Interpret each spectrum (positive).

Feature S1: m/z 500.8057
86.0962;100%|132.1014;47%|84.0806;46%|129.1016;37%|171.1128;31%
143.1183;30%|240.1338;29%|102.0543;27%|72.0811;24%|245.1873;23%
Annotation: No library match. No confident formula. Low-mass fragments fit 143.1183 C7H15N2O+, 102.0543 C4H8NO2+, 86.0962 C5H12N+, 84.0806 C5H10N+, 72.0811 C4H10N+. RT 254 s.

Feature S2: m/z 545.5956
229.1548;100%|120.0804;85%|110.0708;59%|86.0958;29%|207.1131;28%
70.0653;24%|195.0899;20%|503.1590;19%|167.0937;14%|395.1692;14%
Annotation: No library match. No confident formula. Low-mass fragments fit 120.0804 C8H10N+, 110.0708 C5H8N3+, 86.0958 C5H12N+, 70.0653 C4H8N+. RT 259 s.

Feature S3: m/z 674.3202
476.2473;100%|209.1331;76% (C16H17+)|333.2225;69% (C24H29O+)|351.2325;56% (C24H31O2+)|477.2499;33%
494.2574;24% (C26H40NO6S+)|458.2340;18%|334.2257;16%|126.0217;15% (C2H8NO3S+)|210.1366;14%
Annotation: Tentative composition C32H52NO12S+. RT 265 s.
Structure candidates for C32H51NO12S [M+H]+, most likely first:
- CC(CCC(=O)NCCS(=O)(=O)O)C1CCC2C3C(O)CC4=CC(=O)CCC4(C)C3CC(OC3OC(CO)C(O)C(O)C3O)C12C (in silico), p=8%
- CC(CCC(=O)NCCS(=O)(=O)O)C1CCC2C3C(OC4OC(CO)C(O)C(O)C4O)CC4=CC(=O)CCC4(C)C3CC(O)C12C (in silico), p=4%
- something else, p=88%

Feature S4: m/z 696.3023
409.2356;100% (C24H34NaO4+)|534.2494;85% (C26H41NNaO7S+)|148.0032;45%|535.2536;36%|498.2288;33%
410.2395;24%|516.2363;15%|571.2861;14% (C30H44NaO9+)|499.2304;9%|187.1442;9%
Annotation: Tentative composition C32H51NNaO12S+. RT 265 s.
Structure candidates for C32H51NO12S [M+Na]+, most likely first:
- CC(CCC(=O)NCCS(=O)(=O)O)C1CCC2C3C(O)CC4=CC(=O)CCC4(C)C3CC(OC3OC(CO)C(O)C(O)C3O)C12C (in silico), p=12%
- CC(CCC(=O)NCCS(=O)(=O)O)C1CCC2C3C(OC4OC(CO)C(O)C(O)C4O)CC4=CC(=O)CCC4(C)C3CC(O)C12C (in silico), p=3%
- something else, p=85%

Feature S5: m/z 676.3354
478.2617;100% (C26H40NO5S+)|335.2372;68% (C24H31O+)|460.2510;67%|479.2658;28%|336.2417;19%
461.2552;18%|353.2482;17% (C24H33O2+)|496.2718;12% (C26H42NO6S+)|208.0645;12% (C7H14NO4S+)|317.2263;10% (C24H29+)
Annotation: C32H54NO12S+; most likely C32H53NO12S as [M+H]+. No structure assigned. Likely class: Steroids and steroid derivatives. RT 277 s.

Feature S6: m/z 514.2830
335.2371;100% (C24H31O+)|353.2474;36% (C24H33O2+)|460.2512;34% (C26H38NO4S+ (loss of 3 H2O))|227.1432;31% (C16H19O+)|478.2620;29% (C26H40NO5S+ (loss of 2 H2O))
336.2395;27%|317.2266;26% (C24H29+)|126.0219;24% (C2H8NO3S+)|253.1586;17% (C18H21O+)|209.1323;13% (C16H17+)
Annotation: Likely 7-oxo-taurodeoxycholate, CC(CCC(=O)NCCS(=O)(=O)O)C1CCC2C3C(=O)CC4CC(O)CCC4(C)C3CC(O)C12C (C26H43NO7S, [M+H]+). Likely class: Steroids and steroid derivatives. RT 279 s.
Structure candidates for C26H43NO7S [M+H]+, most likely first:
- 7-oxo-taurodeoxycholate, CC(CCC(=O)NCCS(=O)(=O)O)C1CCC2C3C(=O)CC4CC(O)CCC4(C)C3CC(O)C12C, p=70%
- something else, p=30%

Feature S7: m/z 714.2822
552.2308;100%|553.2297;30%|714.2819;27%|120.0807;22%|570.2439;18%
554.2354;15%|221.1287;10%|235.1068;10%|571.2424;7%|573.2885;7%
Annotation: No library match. No confident formula. Precursor loses C6H10O5 to 552.2308. Low-mass fragments fit 120.0807 C8H10N+. RT 280 s.

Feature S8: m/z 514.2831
335.2372;100% (C24H31O+)|353.2477;39% (C24H33O2+)|460.2511;34% (C26H38NO4S+ (loss of 3 H2O))|227.1435;32% (C16H19O+)|317.2269;29% (C24H29+)
336.2413;27%|478.2622;26% (C26H40NO5S+ (loss of 2 H2O))|126.0219;24% (C2H8NO3S+)|253.1597;17% (C18H21O+)|199.1485;15% (C15H19+)
Annotation: Likely 7-oxo-taurodeoxycholate, CC(CCC(=O)NCCS(=O)(=O)O)C1CCC2C3C(=O)CC4CC(O)CCC4(C)C3CC(O)C12C (C26H43NO7S, [M+H]+). RT 281 s.
Structure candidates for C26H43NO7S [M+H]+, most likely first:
- 7-oxo-taurodeoxycholate, CC(CCC(=O)NCCS(=O)(=O)O)C1CCC2C3C(=O)CC4CC(O)CCC4(C)C3CC(O)C12C, p=70%
- something else, p=30%

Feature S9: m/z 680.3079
518.2546;100% (C26H41NNaO6S+)|148.0037;51%|462.2669;46%|519.2578;34%|500.2447;29% (C26H39NNaO5S+)
127.0392;16% (C6H7O3+)|337.2533;15%|680.3058;15% (C32H51NNaO11S+ precursor)|463.2725;14%|555.2925;12% (C30H44NaO8+)
Annotation: Tentative composition C32H51NNaO11S+. RT 284 s.

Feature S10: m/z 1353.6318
247.0812;100% (C10H15O7+)|187.0605;99% (C8H11O5+)|439.3563;46% (C30H47O2+)|680.3037;45%|379.1237;42% (C15H23O11+)
696.2728;42%|457.3679;42% (C30H49O3+)|127.0386;35% (C6H7O3+)|702.2903;30%|421.3460;26% (C30H45O+)
Annotation: C63H101O31+; most likely C63H100O31 as [M+H]+. No structure assigned. RT 285 s.
Structure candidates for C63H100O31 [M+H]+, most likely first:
- CC(=O)OCC1OC(OC2C(O)COC(OC3C(O)C(C)(C)CC4C5=CCC6C7(C)CCC(OC8OC(C(=O)O)C(O)C(O)C8OC8OC(CO)C(O)C(O)C8OC8OC(CO)C(O)C(O)C8O)C(C)(CO)C7CCC6(C)C5(C)CCC43C)C2O)C(O)C(O)C1OC(C)=O (in silico), p=7%
- CC(=O)OCC1OC(OC2C(O)COC(OC3C(O)C(C)(C)CC4C5=CCC6C7(C)CCC(OC8OC(C(=O)O)C(O)C(O)C8OC8OC(CO)C(O)C(O)C8OC8OC(CO)C(O)C(O)C8O)C(C)(CO)C7CCC6(C)C5(C)CCC43C)C2O)C(O)C(OC(C)=O)C1O (in silico), p=5%
- something else, p=88%

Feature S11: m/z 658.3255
478.2614;100% (C26H40NO5S+)|353.2477;56% (C24H33O2+)|335.2353;45% (C24H31O+)|460.2522;35%|479.2644;24%
354.2508;16%|126.0221;12% (C2H8NO3S+)|496.2693;12% (C29H38NO6+)|336.2428;9%|461.2551;8%
Annotation: C32H52NO11S+; most likely C32H51NO11S as [M+H]+. No structure assigned. Likely class: Steroids and steroid derivatives. RT 286 s.
Structure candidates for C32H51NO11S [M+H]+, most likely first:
- CC(CCC(=O)NCCS(=O)(=O)O)C1CCC2C3C(OC4OC(CO)C(O)C(O)C4O)CC4=CC(=O)CCC4(C)C3CCC12C (in silico), p=15%
- something else, p=85%

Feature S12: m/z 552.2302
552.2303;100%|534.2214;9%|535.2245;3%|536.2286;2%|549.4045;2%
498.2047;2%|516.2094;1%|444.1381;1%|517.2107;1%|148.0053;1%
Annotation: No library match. No confident formula. Precursor loses H2O to 534.2214, 2 H2O to 516.2094. RT 293 s.

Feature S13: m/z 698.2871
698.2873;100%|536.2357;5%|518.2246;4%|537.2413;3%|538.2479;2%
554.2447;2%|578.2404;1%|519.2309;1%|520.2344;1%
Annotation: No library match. Candidate ion formulas, none certain: C29H48NO18+, score 0.60. Under C29H48NO18+: assigned ions: 554.2447 C23H40NO14+, 538.2479 C23H40NO13+, 536.2357 C23H38NO13+, 518.2246 C23H36NO12+. Precursor loses C6H10O5 to 536.2357, C6H12O6 to 518.2246. RT 300 s.

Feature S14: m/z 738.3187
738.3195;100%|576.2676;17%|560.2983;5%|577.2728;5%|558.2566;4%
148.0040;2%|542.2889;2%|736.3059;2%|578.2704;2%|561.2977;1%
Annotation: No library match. No confident formula. Precursor loses C6H10O5 to 576.2676, C6H12O6 to 558.2566. RT 316 s.

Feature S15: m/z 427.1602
209.1175;100% (C12H17O3+)|367.1398;15% (C18H23O8+ (loss of C2H4O2))|210.1228;14%|353.2460;12%|247.1315;7% (C15H19O3+)
251.1297;6%|371.2553;6%|275.1265;6% (C16H19O4+)|141.0173;5% (C6H5O4+)|225.1859;4%
Annotation: The ion is C20H27O10+. A better scan would help confirm this. RT 317 s.

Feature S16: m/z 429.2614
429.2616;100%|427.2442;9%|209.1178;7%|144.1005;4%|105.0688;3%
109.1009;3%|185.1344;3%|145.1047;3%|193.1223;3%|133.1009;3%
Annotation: Tentative composition C24H38NaO5+. RT 322 s.

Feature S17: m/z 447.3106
411.2897;100% (C27H39O3+ (loss of 2 H2O))|268.1829;55% (C19H24O+•)|393.2764;49%|365.2820;29% (C26H37O+ (loss of CH6O4))|241.1595;29% (C17H21O+)
412.2902;27%|267.1765;26%|269.1891;24%|227.1439;18% (C16H19O+)|394.2817;17%
Annotation: Tentatively 7alpha,12alpha-dihydroxy-3-oxocholest-4-en-27-oic acid, CC(CCCC(C)C1CCC2C3C(O)CC4=CC(=O)CCC4(C)C3CC(O)C12C)C(=O)O (C27H42O5, [M+H]+). Likely class: Steroids and steroid derivatives. RT 330 s.
Structure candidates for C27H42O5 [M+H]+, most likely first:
- 7alpha,12alpha-dihydroxy-3-oxocholest-4-en-27-oic acid, CC(CCCC(C)C1CCC2C3C(O)CC4=CC(=O)CCC4(C)C3CC(O)C12C)C(=O)O, p=70%
- CC(CCC(=O)C(C)(C)O)C1CCC2C3C(O)CC4=CC(=O)CCC4(C)C3CC(O)C12C, p=5%
- something else, p=25%

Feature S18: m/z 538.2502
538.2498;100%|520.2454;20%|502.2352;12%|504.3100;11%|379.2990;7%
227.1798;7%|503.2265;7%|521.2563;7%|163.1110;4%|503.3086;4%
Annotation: Tentative composition C30H34F2N3O4+. A better scan would help confirm this. RT 332 s.

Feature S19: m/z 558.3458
504.3120;100%|534.2186;66%|379.2998;41% (C27H39O+)|505.3181;39%|516.2097;35%
126.0223;29% (C2H8NO3S+)|502.3008;26%|535.2242;20%|145.1010;19% (C11H13+)|241.1949;17% (C18H25+)
Annotation: C29H52NO7S+; most likely C29H51NO7S as [M+H]+. No structure assigned. RT 333 s.
Structure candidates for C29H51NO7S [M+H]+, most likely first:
- CC(CCCC(C)C1CCC2C3C(O)CC4CC(O)CCC4(C)C3CC(O)C12C)C(=O)NCCS(=O)(=O)O, p=44%
- something else, p=56%

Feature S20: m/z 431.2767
431.2765;100% (C24H40NaO5+ precursor)|413.3043;15%|95.0851;6% (C7H11+)|171.1167;5% (C13H15+)|429.2647;5%
227.1800;4% (C17H23+)|133.1003;4% (C10H13+)|185.1315;4% (C14H17+)|255.2148;4%|143.0859;4% (C11H11+)
Annotation: Tentative composition C24H40NaO5+. A better scan would help confirm this. RT 341 s.

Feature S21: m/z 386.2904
386.2906;100% (C21H40NO5+ precursor)|95.0854;85% (C7H11+)|109.1013;60% (C8H13+)|183.1741;37% (C12H23O+)|165.1649;32%
123.1176;18% (C9H15+)|81.0693;16% (C6H9+)|144.1023;16% (C7H14NO2+)|97.1012;14% (C7H13+)|83.0861;14% (C6H11+)
Annotation: C21H40NO5+; most likely C21H39NO5 as [M+H]+. No structure assigned. RT 342 s.

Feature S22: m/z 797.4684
423.3625;100% (C30H47O+)|441.3732;86% (C30H49O2+)|141.0181;46% (C6H5O4+)|424.3644;41%|442.3755;26%
203.1799;24% (C15H23+)|163.0599;19% (C6H11O5+)|217.1960;16% (C16H25+)|159.0282;14% (C6H7O5+)|189.1657;13%
Annotation: [M+H]+ of C42H68O14; a weak lead is Soyasaponin III, CC1(C)CC(O)C2(C)CCC3(C)C(=CCC4C5(C)CCC(OC6OC(C(=O)O)C(O)C(O)C6OC6OC(CO)C(O)C(O)C6O)C(C)(CO)C5CCC43C)C2C1 or something close to it. Likely class: Prenol lipids. RT 349 s.
Structure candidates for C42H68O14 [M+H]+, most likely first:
- Soyasaponin III, CC1(C)CC(O)C2(C)CCC3(C)C(=CCC4C5(C)CCC(OC6OC(C(=O)O)C(O)C(O)C6OC6OC(CO)C(O)C(O)C6O)C(C)(CO)C5CCC43C)C2C1, p=69%
- CC1(C)CC2C3=CCC4C5(C)CCC(OC6OC(C(=O)O)C(O)C(O)C6OC6OC(CO)C(O)C(O)C6O)C(C)(CO)C5CCC4(C)C3(C)CCC2(C)CC1O, p=7%
- something else, p=24%

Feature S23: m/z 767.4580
423.3633;100% (C30H47O+)|441.3732;79% (C30H49O2+)|203.1797;41% (C15H23+)|424.3650;27%|141.0187;27% (C6H5O4+)
217.1962;25% (C16H25+)|442.3727;24%|163.1473;19% (C12H19+)|233.1904;18% (C16H25O+)|221.1905;16% (C15H25O+)
Annotation: [M+H]+ of C41H66O13; probably Soyasaponin IV, CC1(C)CC(O)C2(C)CCC3(C)C(=CCC4C5(C)CCC(OC6OC(C(=O)O)C(O)C(O)C6OC6OCC(O)C(O)C6O)C(C)(CO)C5CCC43C)C2C1 or a near isomer. RT 353 s.
Structure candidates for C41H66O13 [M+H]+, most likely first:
- Soyasaponin IV, CC1(C)CC(O)C2(C)CCC3(C)C(=CCC4C5(C)CCC(OC6OC(C(=O)O)C(O)C(O)C6OC6OCC(O)C(O)C6O)C(C)(CO)C5CCC43C)C2C1, p=31%
- CC1(C)CC(O)C2(C)CCC3(C)C(=CCC4C5(C)CCC(OC6OC(C(=O)O)C(O)C(O)C6OC6OC(CO)C(O)C6O)C(C)(CO)C5CCC43C)C2C1, p=5%
- something else, p=64%

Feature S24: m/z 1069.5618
423.3623;100% (C30H47O+)|424.3648;35%|145.0494;24% (C6H9O4+)|405.3517;21% (C30H45+)|567.4035;14%
217.1971;10%|127.0391;9% (C6H7O3+)|141.0185;8% (C6H5O4+)|406.3556;7%|581.3859;7%
Annotation: [M+H]+ of C54H84O21; probably Soyasaponin bg, CC1=C(O)C(=O)CC(OC2CC(C)(C)CC3C4=CCC5C6(C)CCC(OC7OC(C(=O)O)C(O)C(O)C7OC7OC(CO)C(O)C(O)C7OC7OC(C)C(O)C(O)C7O)C(C)(CO)C6CCC5(C)C4(C)CCC23C)O1 or a near isomer. RT 357 s.
Structure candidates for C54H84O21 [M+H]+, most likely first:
- Soyasaponin bg, CC1=C(O)C(=O)CC(OC2CC(C)(C)CC3C4=CCC5C6(C)CCC(OC7OC(C(=O)O)C(O)C(O)C7OC7OC(CO)C(O)C(O)C7OC7OC(C)C(O)C(O)C7O)C(C)(CO)C6CCC5(C)C4(C)CCC23C)O1, p=72%
- something else, p=28%

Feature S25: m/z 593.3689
399.3271;100% (C27H43O2+)|381.3158;83% (C27H41O+)|417.3371;37% (C27H45O3+)|400.3310;23%|382.3197;23%
227.1440;21% (C16H19O+)|215.1438;19% (C15H19O+)|269.1900;18% (C19H25O+)|241.1593;14% (C17H21O+)|418.3419;13%
Annotation: C33H53O9+; most likely C33H52O9 as [M+H]+. No structure assigned. RT 380 s.

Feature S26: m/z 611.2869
311.1387;100% (C18H19N2O3+)|611.2883;88% (C35H39N4O6+ precursor)|312.1348;13% (C17H18N3O3+)|313.1589;6% (C23H21O+)|279.1146;5%
317.1857;5% (C18H25N2O3+)|285.1195;4% (C11H17N4O5+)
Annotation: C35H39N4O6+; most likely C35H38N4O6 as [M+H]+. No structure assigned. Likely class: Tetrapyrroles and derivatives. RT 416 s.
Structure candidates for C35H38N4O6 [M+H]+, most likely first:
- C=CC1=C(C)C(C=c2[nH]c(=Cc3[nH]c(C=C4NC(=O)C(C)=C4C=C)c(C)c3CCC(=O)OC)c(CCC(=O)OC)c2C)=NC1=O, p=30%
- C=CC1=C(C)C(=O)NC1=Cc1[nH]c(C=c2[nH]c(=CC3=NC(=O)C(C)=C3C=C)c(C)c2CCC(=O)OC)c(CCC(=O)OC)c1C, p=5%
- C=CC1=C(C)C(C=C2NC(=O)C(CCC(=O)OC)=C2C)=NC1=Cc1[nH]c(C=C2NC(=O)C(CCC(=O)OC)=C2C)c(C=C)c1C, p=5%
- something else, p=60%

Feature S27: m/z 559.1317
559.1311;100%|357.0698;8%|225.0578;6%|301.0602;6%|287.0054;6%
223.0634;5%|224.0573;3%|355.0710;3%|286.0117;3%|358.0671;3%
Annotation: Reads as siloxane background ion. A better scan would help confirm this. RT 522 s.

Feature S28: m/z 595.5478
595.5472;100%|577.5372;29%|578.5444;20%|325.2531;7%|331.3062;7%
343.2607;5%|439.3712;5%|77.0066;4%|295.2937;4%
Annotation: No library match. Candidate ion formulas, none certain: C41H71O2+, score 0.80. If right, neutral C41H70O2, [M+H]+. Under C41H71O2+: fragments: 577.5372 C41H69O+, 325.2531 C23H33O+. Precursor loses H2O to 577.5372. RT 528 s.

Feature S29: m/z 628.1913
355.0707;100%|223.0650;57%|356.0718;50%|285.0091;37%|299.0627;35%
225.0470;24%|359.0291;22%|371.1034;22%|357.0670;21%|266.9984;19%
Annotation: Reads as siloxane background ion. RT 552 s.

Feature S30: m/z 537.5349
282.2805;100% (C18H36NO+)|256.2637;18% (C16H34NO+)|281.2965;16% (C18H37N2+)|299.3062;12% (C18H39N2O+)|283.2815;11%
363.1725;5%
Annotation: [M+H]+ of C34H68N2O2; a weak lead is N-[2-(hexadecanoylamino)ethyl]hexadecanamide, CCCCCCCCCCCCCCCC(=O)NCCNC(=O)CCCCCCCCCCCCCCC or something close to it. Likely class: Fatty Acyls. RT 556 s.
Structure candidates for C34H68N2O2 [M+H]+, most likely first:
- N-[2-(hexadecanoylamino)ethyl]hexadecanamide, CCCCCCCCCCCCCCCC(=O)NCCNC(=O)CCCCCCCCCCCCCCC, p=67%
- something else, p=33%

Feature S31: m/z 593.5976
310.3121;100% (C20H40NO+)|327.3383;33% (C20H43N2O+)|309.3298;22%|311.3154;20%|328.3392;6%
593.6024;6% (C38H77N2O2+ precursor)|282.2783;4% (C18H36NO+)
Annotation: [M+H]+ of C38H76N2O2; probably CCCCCCCCCCCCCCCCCC(=O)NCCNC(=O)CCCCCCCCCCCCCCCCC or a near isomer. Likely class: Fatty Acyls. RT 567 s.
Structure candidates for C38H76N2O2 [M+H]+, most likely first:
- CCCCCCCCCCCCCCCCCC(=O)NCCNC(=O)CCCCCCCCCCCCCCCCC, p=75%
- something else, p=25%

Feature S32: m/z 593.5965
310.3106;100% (C20H40NO+)|327.3372;32% (C20H43N2O+)|311.3151;25%|309.3266;24% (C20H41N2+)|593.6003;11% (C38H77N2O2+ precursor)
328.3386;10%|312.3176;4%
Annotation: [M+H]+ of C38H76N2O2; probably CCCCCCCCCCCCCCCCCC(=O)NCCNC(=O)CCCCCCCCCCCCCCCCC or a near isomer. Likely class: Fatty Acyls. RT 569 s.
Structure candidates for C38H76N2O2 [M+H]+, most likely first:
- CCCCCCCCCCCCCCCCCC(=O)NCCNC(=O)CCCCCCCCCCCCCCCCC, p=75%
- something else, p=25%

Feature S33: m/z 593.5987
310.3112;100% (C20H40NO+)|327.3372;24% (C20H43N2O+)|309.3281;17% (C20H41N2+)|311.3136;15%|593.5960;6% (C38H77N2O2+ precursor)
328.3387;5%
Annotation: [M+H]+ of C38H76N2O2; probably CCCCCCCCCCCCCCCCCC(=O)NCCNC(=O)CCCCCCCCCCCCCCCCC or a near isomer. Likely class: Fatty Acyls. RT 575 s.
Structure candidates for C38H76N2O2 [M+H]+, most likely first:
- CCCCCCCCCCCCCCCCCC(=O)NCCNC(=O)CCCCCCCCCCCCCCCCC, p=75%
- something else, p=25%

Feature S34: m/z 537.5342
282.2792;100% (C18H36NO+)|283.2822;24%|281.2951;16% (C18H37N2+)|299.3045;16% (C18H39N2O+)|363.7819;4%
Annotation: [M+H]+ of C34H68N2O2; a weak lead is N-[2-(hexadecanoylamino)ethyl]hexadecanamide, CCCCCCCCCCCCCCCC(=O)NCCNC(=O)CCCCCCCCCCCCCCC or something close to it. Likely class: Fatty Acyls. RT 576 s.
Structure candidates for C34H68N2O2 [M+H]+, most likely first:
- N-[2-(hexadecanoylamino)ethyl]hexadecanamide, CCCCCCCCCCCCCCCC(=O)NCCNC(=O)CCCCCCCCCCCCCCC, p=68%
- something else, p=32%

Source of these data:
Source: Acinonyx jubatus
MS platform: maXis
Treatment: diet change to new meat diet
Material: feces
Health: healthy
Method: C18 positive ESI maXis
Dataset: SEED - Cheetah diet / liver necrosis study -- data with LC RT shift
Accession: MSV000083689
